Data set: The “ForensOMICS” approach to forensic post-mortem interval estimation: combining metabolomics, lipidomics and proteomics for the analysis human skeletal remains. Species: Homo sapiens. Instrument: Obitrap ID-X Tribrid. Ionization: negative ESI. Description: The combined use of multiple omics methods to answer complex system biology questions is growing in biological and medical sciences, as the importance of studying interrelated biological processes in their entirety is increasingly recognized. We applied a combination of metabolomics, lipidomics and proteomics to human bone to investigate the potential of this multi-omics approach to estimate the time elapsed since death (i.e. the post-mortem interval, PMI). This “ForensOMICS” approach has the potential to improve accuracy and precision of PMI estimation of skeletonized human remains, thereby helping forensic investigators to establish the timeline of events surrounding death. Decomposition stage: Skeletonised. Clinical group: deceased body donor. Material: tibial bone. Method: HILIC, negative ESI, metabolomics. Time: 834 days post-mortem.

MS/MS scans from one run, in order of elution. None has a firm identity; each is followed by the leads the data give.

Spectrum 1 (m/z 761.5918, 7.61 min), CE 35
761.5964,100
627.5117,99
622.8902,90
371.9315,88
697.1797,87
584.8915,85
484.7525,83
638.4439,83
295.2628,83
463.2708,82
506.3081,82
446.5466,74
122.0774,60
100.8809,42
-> Composition C46H81O8-; not identified further. This scan alone may not settle the call. Much of the strong signal is not assigned to this ion.

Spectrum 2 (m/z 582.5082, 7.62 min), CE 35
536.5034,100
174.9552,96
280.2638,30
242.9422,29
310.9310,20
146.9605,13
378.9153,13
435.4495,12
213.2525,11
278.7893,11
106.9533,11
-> Ion formula probably C35H68NO5-. Much of the strong signal is not assigned to this ion.

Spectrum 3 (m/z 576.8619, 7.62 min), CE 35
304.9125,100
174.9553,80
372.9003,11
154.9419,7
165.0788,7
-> Likely inorganic or metal-containing ion. Estimated probability 0.80.

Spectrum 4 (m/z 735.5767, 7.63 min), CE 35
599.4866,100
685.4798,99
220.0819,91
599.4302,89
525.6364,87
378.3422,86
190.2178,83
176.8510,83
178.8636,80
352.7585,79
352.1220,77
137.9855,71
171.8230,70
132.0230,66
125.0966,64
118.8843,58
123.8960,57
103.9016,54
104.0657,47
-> Composition C44H79O8-; not identified further. This scan alone may not settle the call. Much of the strong signal is not assigned to this ion.

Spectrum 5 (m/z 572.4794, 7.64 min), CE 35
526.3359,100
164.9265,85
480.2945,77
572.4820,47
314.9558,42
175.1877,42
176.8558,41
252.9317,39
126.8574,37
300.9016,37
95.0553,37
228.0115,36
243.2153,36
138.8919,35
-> Ion formula probably C34H67ClNO3-. This ion alone may not settle the call. Much of the strong signal is not assigned to this ion.

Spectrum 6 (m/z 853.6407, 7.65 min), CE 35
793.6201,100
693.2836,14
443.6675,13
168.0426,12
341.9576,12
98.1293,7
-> Tentatively the lipid PE-Cer 44:4;O2 (C46H87N2O6P, [M+CH3COO]-). This scan alone may not settle the call. Estimated probability 0.68.
Assigned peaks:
168.0426 C4H11NO4P-
793.6201 C46H86N2O6P-

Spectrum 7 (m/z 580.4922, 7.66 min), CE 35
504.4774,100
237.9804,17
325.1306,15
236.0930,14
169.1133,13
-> Ion formula probably C35H66NO5-. Estimated probability 0.74.
Assigned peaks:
504.4774 C33H62NO2-

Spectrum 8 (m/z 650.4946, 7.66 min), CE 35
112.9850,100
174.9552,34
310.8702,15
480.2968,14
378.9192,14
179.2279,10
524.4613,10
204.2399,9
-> Tentatively the lipid Cer 34:1;O2 (C34H67NO3, [M+CF3COO]-). This ion alone may not settle the call. Estimated probability 0.56. The spectrum may be mixed.
Assigned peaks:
112.9850 C2F3O2-
480.2968 C24H41F3NO5-

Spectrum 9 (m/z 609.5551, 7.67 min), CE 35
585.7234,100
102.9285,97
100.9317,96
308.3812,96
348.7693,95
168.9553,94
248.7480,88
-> Likely inorganic or metal-containing ion. Estimated probability 0.65.

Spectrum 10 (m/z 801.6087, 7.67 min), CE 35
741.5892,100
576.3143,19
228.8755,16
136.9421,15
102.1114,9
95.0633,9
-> Tentatively the lipid PE-Cer 40:2;O2 (C42H83N2O6P, [M+CH3COO]-). This scan alone may not settle the call. Estimated probability 0.69.
Assigned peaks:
741.5892 C42H82N2O6P-

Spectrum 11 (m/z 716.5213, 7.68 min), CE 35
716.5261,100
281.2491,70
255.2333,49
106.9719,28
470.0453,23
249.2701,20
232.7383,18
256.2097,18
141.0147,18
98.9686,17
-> Probably PE 34:1, C39H76NO8P, as [M-H]-. The spectrum may be mixed.

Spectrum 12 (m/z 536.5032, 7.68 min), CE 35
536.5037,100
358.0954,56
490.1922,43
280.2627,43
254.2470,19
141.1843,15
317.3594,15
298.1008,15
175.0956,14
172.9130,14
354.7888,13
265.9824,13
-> Ion formula probably C34H66NO3-. Much of the strong signal is not assigned to this ion. The spectrum may be mixed.

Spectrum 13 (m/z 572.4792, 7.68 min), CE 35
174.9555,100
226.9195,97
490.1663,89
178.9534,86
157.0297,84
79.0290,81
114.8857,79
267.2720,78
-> Ion formula probably C34H67ClNO3-. This ion alone may not settle the call. Much of the strong signal is not assigned to this ion.

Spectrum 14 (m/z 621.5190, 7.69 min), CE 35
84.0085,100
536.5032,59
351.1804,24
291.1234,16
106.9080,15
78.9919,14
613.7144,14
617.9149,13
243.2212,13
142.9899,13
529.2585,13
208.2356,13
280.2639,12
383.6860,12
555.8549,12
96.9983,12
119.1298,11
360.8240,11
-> Candidate ion formulas, none certain: C37H69N2O5-, score 0.12. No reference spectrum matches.

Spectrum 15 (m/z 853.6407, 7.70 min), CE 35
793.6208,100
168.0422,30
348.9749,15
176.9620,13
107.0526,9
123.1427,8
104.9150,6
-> Tentatively the lipid PE-Cer 44:4;O2 (C46H87N2O6P, [M+CH3COO]-). This scan alone may not settle the call. Estimated probability 0.68.
Assigned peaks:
168.0422 C4H11NO4P-
793.6208 C46H86N2O6P-

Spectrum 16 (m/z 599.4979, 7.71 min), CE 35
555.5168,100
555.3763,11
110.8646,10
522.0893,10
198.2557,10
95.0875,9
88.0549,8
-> Candidate ion formulas, none certain: C39H67O4-, score 0.20. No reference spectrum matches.
